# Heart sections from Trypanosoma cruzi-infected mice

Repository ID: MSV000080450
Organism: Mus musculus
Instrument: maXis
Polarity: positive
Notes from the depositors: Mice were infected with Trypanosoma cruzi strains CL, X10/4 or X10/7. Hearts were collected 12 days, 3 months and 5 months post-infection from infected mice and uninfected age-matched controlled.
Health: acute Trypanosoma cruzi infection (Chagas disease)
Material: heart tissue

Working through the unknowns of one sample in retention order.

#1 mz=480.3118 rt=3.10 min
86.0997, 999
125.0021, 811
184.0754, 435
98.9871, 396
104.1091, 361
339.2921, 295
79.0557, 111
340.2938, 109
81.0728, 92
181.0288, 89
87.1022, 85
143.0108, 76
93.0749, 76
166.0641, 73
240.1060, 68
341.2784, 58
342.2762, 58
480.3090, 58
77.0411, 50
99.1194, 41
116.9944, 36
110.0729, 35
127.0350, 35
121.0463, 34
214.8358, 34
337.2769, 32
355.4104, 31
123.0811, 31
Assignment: The ion is C23H47NO7P+. Likely class: Glycerophospholipids. A better scan would help confirm this.
Annotated peaks: 79.0557 C6H7+; 143.0108 C2H8O5P+; 339.2921 C21H39O3+ loss of C2H8NO4P; 480.3090 C23H47NO7P+ (precursor)

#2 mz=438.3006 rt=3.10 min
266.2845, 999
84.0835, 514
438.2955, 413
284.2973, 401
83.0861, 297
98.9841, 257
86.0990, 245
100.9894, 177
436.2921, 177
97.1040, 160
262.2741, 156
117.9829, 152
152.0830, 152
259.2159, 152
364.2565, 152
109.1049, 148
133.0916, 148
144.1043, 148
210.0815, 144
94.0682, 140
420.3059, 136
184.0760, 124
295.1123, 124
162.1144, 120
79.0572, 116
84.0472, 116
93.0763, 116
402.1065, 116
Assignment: A weak lead: LPE O-16:1, C21H44NO6P, [M+H]+.

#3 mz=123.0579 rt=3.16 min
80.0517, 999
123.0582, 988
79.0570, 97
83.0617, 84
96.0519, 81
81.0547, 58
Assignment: Tentative composition C4H12O2P+. Possibly formed in the source.

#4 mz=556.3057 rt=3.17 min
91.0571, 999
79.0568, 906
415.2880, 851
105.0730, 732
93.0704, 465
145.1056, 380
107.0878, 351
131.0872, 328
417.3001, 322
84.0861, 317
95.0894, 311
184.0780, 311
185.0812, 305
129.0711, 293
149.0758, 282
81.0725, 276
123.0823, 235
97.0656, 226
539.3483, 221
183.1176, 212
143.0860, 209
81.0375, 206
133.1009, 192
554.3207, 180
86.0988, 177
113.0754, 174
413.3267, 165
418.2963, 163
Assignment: The ion is C28H47NO8P+. A better scan would help confirm this. Some main peaks are unassigned, so the spectrum may be mixed.

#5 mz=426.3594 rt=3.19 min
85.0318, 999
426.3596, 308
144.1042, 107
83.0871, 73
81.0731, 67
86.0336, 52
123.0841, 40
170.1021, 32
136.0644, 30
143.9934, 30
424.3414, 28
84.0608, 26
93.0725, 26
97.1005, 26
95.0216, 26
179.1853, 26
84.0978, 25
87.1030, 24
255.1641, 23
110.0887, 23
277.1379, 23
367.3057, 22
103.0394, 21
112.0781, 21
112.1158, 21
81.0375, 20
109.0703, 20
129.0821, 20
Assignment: The ion is C25H48NO4+. Some main peaks are unassigned, so the spectrum may be mixed.

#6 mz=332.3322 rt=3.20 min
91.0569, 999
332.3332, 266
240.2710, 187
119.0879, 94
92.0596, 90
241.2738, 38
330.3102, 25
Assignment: The ion is C23H42N+. A better scan would help confirm this. Some main peaks are unassigned, so the spectrum may be mixed.

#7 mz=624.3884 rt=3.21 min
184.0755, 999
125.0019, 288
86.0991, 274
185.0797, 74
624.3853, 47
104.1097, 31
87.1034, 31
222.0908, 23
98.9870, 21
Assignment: A weak lead: PC 22:1;O2, C30H58NO10P, [M+H]+.

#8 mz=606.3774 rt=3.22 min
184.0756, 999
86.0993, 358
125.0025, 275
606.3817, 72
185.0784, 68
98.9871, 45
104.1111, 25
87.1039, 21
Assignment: A weak lead: PC 22:2;O, C30H56NO9P, [M+H]+.

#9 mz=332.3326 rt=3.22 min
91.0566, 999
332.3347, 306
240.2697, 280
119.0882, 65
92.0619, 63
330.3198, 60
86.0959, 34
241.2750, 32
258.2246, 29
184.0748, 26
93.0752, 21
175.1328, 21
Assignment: The ion is C23H42N+. A better scan would help confirm this. Some main peaks are unassigned, so the spectrum may be mixed.

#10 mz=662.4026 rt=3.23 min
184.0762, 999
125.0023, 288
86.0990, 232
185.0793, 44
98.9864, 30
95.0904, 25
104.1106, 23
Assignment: Tentative composition C33H61NO10P+.

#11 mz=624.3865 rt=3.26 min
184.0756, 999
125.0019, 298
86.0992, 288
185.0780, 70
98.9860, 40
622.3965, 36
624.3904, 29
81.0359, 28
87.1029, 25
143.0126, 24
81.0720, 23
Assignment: A weak lead: PC 22:1;O2, C30H58NO10P, [M+H]+.
Annotated peaks: 98.9860 H4O4P+; 624.3904 C30H59NO10P+ (precursor)

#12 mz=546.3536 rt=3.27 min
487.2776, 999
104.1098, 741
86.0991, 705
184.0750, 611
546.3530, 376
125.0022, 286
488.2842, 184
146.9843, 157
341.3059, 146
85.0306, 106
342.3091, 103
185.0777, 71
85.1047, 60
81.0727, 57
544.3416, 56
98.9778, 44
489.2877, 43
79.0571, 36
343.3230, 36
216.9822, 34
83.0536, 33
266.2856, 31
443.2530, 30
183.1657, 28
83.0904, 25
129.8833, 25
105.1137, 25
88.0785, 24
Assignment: A weak lead: LPC 18:0, C26H54NO7P, [M+Na]+.
Annotated peaks: 146.9843 C4H4O4P+; 341.3059 C21H41O3+; 487.2776 C23H45NaO7P+ loss of C3H9N; 546.3530 C26H54NNaO7P+ (precursor)

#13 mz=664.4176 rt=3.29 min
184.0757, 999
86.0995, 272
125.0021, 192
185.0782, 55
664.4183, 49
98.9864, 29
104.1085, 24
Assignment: Tentative composition C33H63NO10P+.

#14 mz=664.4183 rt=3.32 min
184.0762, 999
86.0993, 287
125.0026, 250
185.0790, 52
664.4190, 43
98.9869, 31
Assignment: Tentative composition C33H63NO10P+.

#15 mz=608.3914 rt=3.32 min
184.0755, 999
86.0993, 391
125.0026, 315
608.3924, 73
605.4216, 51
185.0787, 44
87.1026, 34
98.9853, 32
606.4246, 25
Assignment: A weak lead: PC 22:1;O, C30H58NO9P, [M+H]+.
